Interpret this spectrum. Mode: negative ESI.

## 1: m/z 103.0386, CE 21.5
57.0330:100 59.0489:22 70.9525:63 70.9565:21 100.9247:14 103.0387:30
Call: Mass differences fit CO2 to 59.0489, CH2O2 to 57.0330. Retention time: 1083 s.

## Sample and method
Organism: Solanum lycopersicum
Acquired on: Thermo Q Exactive Plus Orbitrap
Study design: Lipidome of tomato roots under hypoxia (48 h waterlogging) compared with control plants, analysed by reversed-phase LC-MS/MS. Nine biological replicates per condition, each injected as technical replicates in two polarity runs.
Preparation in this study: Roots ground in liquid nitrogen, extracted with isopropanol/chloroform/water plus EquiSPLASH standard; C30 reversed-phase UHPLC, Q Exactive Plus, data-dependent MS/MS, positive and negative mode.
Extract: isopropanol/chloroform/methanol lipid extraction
Material: roots
Method: C30 reversed phase, negative mode
Treatment: hypoxia (48 h waterlogging)
Strain: Moneymaker
Title: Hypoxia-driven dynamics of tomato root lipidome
